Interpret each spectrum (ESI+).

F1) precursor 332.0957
(105.032 1.00)[C7H5O+] (297.060 0.12)[C13H13O8+ (H2O + NH3 lost)] (91.054 0.10)[C7H7+] (195.061 0.09) (251.059 0.08) (140.073 0.07) (138.968 0.06) (165.033 0.06) (234.986 0.06) (165.049 0.06) (125.064 0.06) (187.111 0.06) (220.090 0.05) (279.044 0.05) (101.021 0.05) (172.034 0.05) (193.020 0.05) (141.074 0.05) (149.031 0.05) (289.116 0.05) (319.051 0.04) (146.057 0.04)
Result: Ion C13H18NO9+, likely [M+NH4]+ of C13H14O9; structure open. This scan alone may not settle the call. Eluted at 97 s.
Possible structures for C13H14O9 [M+NH4]+ (probability): 2-benzoyloxy-3,4,5-trihydroxyhexanedioic acid, O=C(OC(C(=O)O)C(O)C(O)C(O)C(=O)O)c1ccccc1 (45%); O=C(OC(C(O)C(=O)O)C(O)C(O)C(=O)O)c1ccccc1 (in silico) (4%); none of these (51%)

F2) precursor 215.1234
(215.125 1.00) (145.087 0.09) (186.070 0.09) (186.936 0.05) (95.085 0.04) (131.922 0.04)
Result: Tentative composition C9H20NaO4+. Another ion of the same compound would help confirm this. Eluted at 102 s.

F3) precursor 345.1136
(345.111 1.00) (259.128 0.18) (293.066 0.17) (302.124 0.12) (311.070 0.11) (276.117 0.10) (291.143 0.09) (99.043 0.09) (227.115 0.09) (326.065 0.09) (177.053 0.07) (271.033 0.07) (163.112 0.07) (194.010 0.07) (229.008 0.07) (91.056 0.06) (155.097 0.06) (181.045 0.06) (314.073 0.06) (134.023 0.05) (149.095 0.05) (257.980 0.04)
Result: Tentative composition C13H22NaO9+. Another ion of the same compound would help confirm this. Eluted at 104 s.

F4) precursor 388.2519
(371.226 1.00)[C16H35O9+ (NH3 lost)] (89.059 0.36)[C4H9O2+ (*CCOCCO)] (133.083 0.31) (207.136 0.22)[C13H19O2+] (388.252 0.21)[C16H38NO9+ (precursor)] (225.144 0.20) (177.112 0.17)[C8H17O4+ (*CCOCCOCCOCCO)] (372.234 0.16) (351.175 0.14) (177.054 0.14)[C10H9O3+] (283.176 0.08)[C12H27O7+ (*OCCOCCOCCOCCOCCOCCO)] (147.117 0.08)[C11H15+] (265.147 0.08) (85.027 0.07)[C4H5O2+] (373.248 0.07) (123.115 0.06)[C9H15+] (308.095 0.06) (175.095 0.05)[C8H15O4+] (208.136 0.05) (107.088 0.05) (145.029 0.05) (147.077 0.05)
Result: [M+NH4]+ of C16H34O9, probably Octaethylene glycol, OCCOCCOCCOCCOCCOCCOCCOCCO. Eluted at 108 s.
Possible structures for C16H34O9 [M+NH4]+ (probability): Octaethylene glycol, OCCOCCOCCOCCOCCOCCOCCOCCO (77%); none of these (23%)

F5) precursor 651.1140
(337.049 1.00) (153.052 0.12)[C6H10NaO3+] (338.053 0.11) (177.057 0.10) (105.035 0.09) (339.058 0.08)[C11H15O12+] (490.199 0.08) (365.065 0.08) (243.041 0.08)[C15H8NaO2+] (327.198 0.08) (181.035 0.07) (215.014 0.07)[C6H8NaO7+] (266.934 0.07) (344.129 0.07) (491.581 0.07) (187.069 0.07) (421.126 0.07) (158.973 0.06) (512.019 0.06) (179.080 0.06) (413.030 0.06) (487.084 0.06)
Result: Tentative composition C26H28NaO18+. This scan alone may not settle the call. Eluted at 96 s.

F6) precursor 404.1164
(177.054 1.00)[C10H9O3+] (259.108 0.23) (145.028 0.13)[C9H5O2+] (145.046 0.09) (85.029 0.07)[C4H5O2+] (178.057 0.07) (249.065 0.06) (87.005 0.05) (379.094 0.05) (260.108 0.05) (149.058 0.04)[C9H9O2+] (231.050 0.04)[C9H11O7+] (127.037 0.04) (156.083 0.04) (105.014 0.03) (332.161 0.03) (148.044 0.03) (162.025 0.03) (177.096 0.03) (217.990 0.03) (130.029 0.03) (121.065 0.03)
Result: Tentative composition C16H22NO11+. Another ion of the same compound would help confirm this. Eluted at 93 s.

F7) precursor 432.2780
(415.251 1.00)[C18H39O10+ (NH3 lost)] (432.280 0.34)[C18H42NO10+ (precursor)] (133.086 0.30)[C6H13O3+ (*CCOCCOCCO)] (89.058 0.18)[C4H9O2+ (*CCOCCO)] (416.253 0.12) (177.111 0.12)[C8H17O4+ (*CCOCCOCCOCCO)] (221.139 0.07)[C10H21O5+ (*CCOCCOCCOCCOCCO)] (353.209 0.04) (417.259 0.04) (327.208 0.04) (417.291 0.03) (237.029 0.03) (324.998 0.03) (366.946 0.03) (147.044 0.03) (178.113 0.03) (239.146 0.03) (371.223 0.03) (365.040 0.03) (186.092 0.02) (215.032 0.02) (414.046 0.02)
Result: [M+NH4]+ of C18H38O10, probably Nonaethylene glycol, OCCOCCOCCOCCOCCOCCOCCOCCOCCO. Eluted at 117 s.
Possible structures for C18H38O10 [M+NH4]+ (probability): Nonaethylene glycol, OCCOCCOCCOCCOCCOCCOCCOCCOCCO (83%); none of these (17%)

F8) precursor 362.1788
(223.131 1.00)[C13H19O3+] (159.114 0.35) (123.117 0.33)[C9H15+] (205.120 0.30)[C13H17O2+] (161.128 0.30) (206.118 0.19) (125.055 0.16) (167.072 0.15) (187.111 0.14)[C13H15O+] (344.154 0.14) (149.051 0.13) (224.122 0.13) (309.126 0.13) (177.128 0.12)[C12H17O+] (211.058 0.12) (145.062 0.12) (249.013 0.11) (224.149 0.11)[C9H22NO5+] (96.084 0.10) (159.081 0.09)[C11H11O+] (310.066 0.09) (93.077 0.09)
Result: Ion C16H28NO8+, likely [M+NH4]+ of C16H24O8; structure open. This scan alone may not settle the call. Eluted at 111 s.

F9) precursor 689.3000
(205.119 1.00) (223.130 0.75)[C13H19O3+] (159.115 0.37)[C12H15+] (167.071 0.29)[C9H11O3+] (149.056 0.25) (123.115 0.16)[C9H15+] (187.111 0.15)[C13H15O+] (224.134 0.14) (125.058 0.11)[C7H9O2+] (188.118 0.10) (161.131 0.09)[C12H17+] (145.105 0.08) (206.123 0.08) (144.097 0.08) (225.135 0.07) (309.125 0.07)[C23H17O+] (117.070 0.07)[C9H9+] (115.049 0.06) (164.075 0.06) (163.069 0.06) (172.082 0.06) (121.066 0.05)
Result: Tentative composition C32H49O16+. Eluted at 110 s.

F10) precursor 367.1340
(367.133 1.00) (263.125 0.42) (147.041 0.16)[C7H8NaO2+] (127.001 0.14) (305.131 0.11) (306.137 0.05) (335.056 0.04) (264.154 0.04) (167.075 0.04) (130.060 0.03) (133.103 0.03) (168.072 0.03) (168.992 0.03) (178.061 0.03) (223.018 0.03)[C8H8NaO6+] (145.063 0.03) (177.004 0.03)[C5H5O7+] (227.127 0.03)[C12H19O4+] (295.131 0.03) (169.123 0.03)[C10H17O2+] (290.136 0.03) (160.102 0.03)
Result: Ion C16H24NaO8+, likely [M+Na]+ of C16H24O8; structure open. This scan alone may not settle the call. Eluted at 110 s.

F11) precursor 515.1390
(217.048 1.00)[C12H9O4+] (353.083 0.49)[C16H17O9+] (293.063 0.41)[C14H13O7+] (305.062 0.38)[C15H13O7+] (245.038 0.32) (219.060 0.21) (293.098 0.21)[C15H17O6+] (354.082 0.19) (513.158 0.19) (335.074 0.15)[C16H15O8+] (497.033 0.14) (246.059 0.14) (229.044 0.12) (97.028 0.11)[C5H5O2+] (146.020 0.11) (185.046 0.11) (86.038 0.10) (202.014 0.10) (372.096 0.09) (175.038 0.09)[C10H7O3+] (160.081 0.09) (319.122 0.09)
Result: Composition C22H27O14+; not identified further. This scan alone may not settle the call. Eluted at 112 s.

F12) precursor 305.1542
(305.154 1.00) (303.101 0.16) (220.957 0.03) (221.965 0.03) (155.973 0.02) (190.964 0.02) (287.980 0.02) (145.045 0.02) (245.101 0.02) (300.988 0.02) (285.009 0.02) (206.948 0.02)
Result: Tentative composition C12H26NaO7+. Another ion of the same compound would help confirm this. Eluted at 90 s.

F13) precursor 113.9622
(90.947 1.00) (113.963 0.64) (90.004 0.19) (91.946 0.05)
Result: Reads as inorganic or metal-containing ion. This scan alone may not settle the call. Eluted at 115 s.

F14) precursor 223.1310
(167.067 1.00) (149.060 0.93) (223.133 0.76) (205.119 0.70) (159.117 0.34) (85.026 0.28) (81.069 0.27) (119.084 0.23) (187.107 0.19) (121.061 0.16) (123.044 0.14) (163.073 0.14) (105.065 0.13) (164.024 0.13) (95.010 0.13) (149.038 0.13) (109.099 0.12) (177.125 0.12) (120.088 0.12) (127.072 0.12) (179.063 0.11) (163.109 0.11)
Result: Composition C13H19O3+; not identified further. This scan alone may not settle the call. Eluted at 110 s.

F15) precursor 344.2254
(327.201 1.00)[C14H31O8+ (NH3 lost)] (328.202 0.24) (133.085 0.23)[C6H13O3+ (*CCOCCOCCO)] (177.110 0.23) (89.061 0.17) (311.068 0.07) (135.046 0.06) (238.050 0.05) (344.225 0.05)[C14H34NO8+ (precursor)] (103.036 0.05) (329.201 0.05) (121.107 0.04) (342.152 0.04) (184.018 0.03) (221.137 0.03) (174.966 0.03) (290.092 0.03) (91.051 0.03) (259.115 0.03) (325.064 0.03) (89.042 0.03) (167.015 0.03)
Result: [M+NH4]+ of C14H30O8, probably heptaethylene glycol, OCCOCCOCCOCCOCCOCCOCCO. Likely class: Organooxygen compounds. This scan alone may not settle the call. Eluted at 100 s.
Possible structures for C14H30O8 [M+NH4]+ (probability): heptaethylene glycol, OCCOCCOCCOCCOCCOCCOCCO (89%); none of these (11%)

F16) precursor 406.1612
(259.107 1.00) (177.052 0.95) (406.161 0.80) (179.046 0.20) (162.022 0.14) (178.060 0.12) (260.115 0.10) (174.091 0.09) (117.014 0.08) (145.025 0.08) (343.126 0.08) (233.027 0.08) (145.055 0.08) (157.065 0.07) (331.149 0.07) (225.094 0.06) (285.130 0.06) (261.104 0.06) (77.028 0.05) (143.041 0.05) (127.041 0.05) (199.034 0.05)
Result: Tentative composition C24H24NO5+. This scan alone may not settle the call. Much of the strong signal is not assigned to this ion. Eluted at 95 s.

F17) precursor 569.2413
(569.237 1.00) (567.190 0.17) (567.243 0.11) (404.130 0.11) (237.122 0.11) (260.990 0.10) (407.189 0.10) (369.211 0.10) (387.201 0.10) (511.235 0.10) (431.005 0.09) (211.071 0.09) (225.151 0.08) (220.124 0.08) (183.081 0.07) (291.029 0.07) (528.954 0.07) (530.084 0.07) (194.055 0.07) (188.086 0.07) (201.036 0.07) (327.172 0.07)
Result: Precursor loses C6H10O5 to 407.189. Eluted at 102 s.

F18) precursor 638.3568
(638.359 1.00)[C26H56NO16+ (precursor)] (459.282 0.63) (460.285 0.21) (133.085 0.19)[C6H13O3+] (89.057 0.12) (636.298 0.09) (177.111 0.07)[C8H17O4+] (221.138 0.06)[C10H21O5+] (461.290 0.05) (481.256 0.05) (371.248 0.05) (371.215 0.04) (131.065 0.04) (145.047 0.04) (309.185 0.04)[C21H25O2+] (354.212 0.04)[C15H32NO8+] (597.269 0.04) (249.056 0.03) (273.106 0.03) (332.984 0.03) (178.097 0.03) (328.085 0.03)[C10H18NO11+]
Result: Composition C26H56NO16+; not identified further. This scan alone may not settle the call. Eluted at 116 s.

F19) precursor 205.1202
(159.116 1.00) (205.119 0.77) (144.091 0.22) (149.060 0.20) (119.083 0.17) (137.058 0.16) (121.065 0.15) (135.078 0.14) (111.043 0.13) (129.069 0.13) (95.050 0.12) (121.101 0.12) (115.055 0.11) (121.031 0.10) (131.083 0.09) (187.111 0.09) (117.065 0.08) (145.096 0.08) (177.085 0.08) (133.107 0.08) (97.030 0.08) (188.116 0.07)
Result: Precursor loses C5H8 to 137.058. Candidate ion formulas, none certain: C13H17O2+, score 0.79. Assuming C13H17O2+: peaks explained: 187.111 C13H15O+, 159.116 C12H15+, 149.060 C9H9O2+, 137.058 C8H9O2+, 129.069 C10H9+, 121.101 C9H13+, 121.065 C8H9O+, 115.055 C9H7+, 111.043 C6H7O2+, 95.050 C6H7O+. Eluted at 110 s.

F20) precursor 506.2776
(327.200 1.00)[C14H31O8+] (506.278 0.39)[C20H44NO13+ (precursor)] (328.203 0.20) (89.060 0.18)[C4H9O2+] (133.083 0.12) (177.110 0.05)[C8H17O4+] (131.072 0.05) (342.183 0.05) (486.189 0.04) (246.107 0.03) (349.164 0.03) (341.174 0.03) (103.074 0.03) (195.140 0.03) (222.094 0.03) (277.989 0.03) (145.050 0.03) (209.097 0.03) (503.162 0.03) (107.067 0.03) (140.069 0.03) (316.096 0.03)
Result: Ion C20H44NO13+, likely [M+NH4]+ of C20H40O13; structure open. Likely class: Organooxygen compounds. Eluted at 94 s.
Possible structures for C20H40O13 [M+NH4]+ (probability): OCCOCCOCCOCCOCCOCCOCCOC1OC(CO)C(O)C(O)C1O (in silico) (20%); none of these (80%)

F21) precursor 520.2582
(341.179 1.00)[C14H29O9+] (520.254 0.57) (363.163 0.28) (89.058 0.13)[C4H9O2+] (103.040 0.13)[C4H7O3+] (177.109 0.12) (305.160 0.11) (341.218 0.10) (342.171 0.10) (464.157 0.08) (313.202 0.08)[C17H29O5+] (174.072 0.08) (289.099 0.08) (147.053 0.07) (151.070 0.07) (87.042 0.07) (324.184 0.07) (409.063 0.07) (163.114 0.06) (518.210 0.06) (237.954 0.06) (323.175 0.06)
Result: Tentative composition C20H42NO14+. This scan alone may not settle the call. Eluted at 94 s.
Possible structures for C20H38O14 [M+NH4]+ (probability): O=C(O)COCCOCCOCCOCCOCCOCCOC1OC(CO)C(O)C(O)C1O (in silico) (10%); none of these (90%)

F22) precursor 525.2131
(525.212 1.00)[C20H38NaO14+ (precursor)] (363.159 0.27)[C14H28NaO9+] (467.209 0.10) (305.152 0.10) (364.163 0.07) (177.049 0.05) (145.025 0.04) (523.197 0.03) (228.162 0.03) (468.224 0.03) (406.077 0.03) (165.091 0.03)[C10H13O2+] (343.204 0.03) (459.043 0.03) (409.076 0.03) (507.994 0.03) (365.188 0.03) (207.124 0.02)[C9H19O5+] (462.210 0.02) (482.049 0.02) (275.141 0.02) (401.028 0.02)
Result: Tentative composition C20H38NaO14+. Another ion of the same compound would help confirm this. Eluted at 94 s.

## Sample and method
Organism or sample type: Citrus sinensis
MS platform: maXis 4G
Study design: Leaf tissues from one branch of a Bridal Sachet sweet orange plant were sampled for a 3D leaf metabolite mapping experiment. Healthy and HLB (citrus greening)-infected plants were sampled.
Run details: material: leaf; extract: ethanol (100%)
Dataset: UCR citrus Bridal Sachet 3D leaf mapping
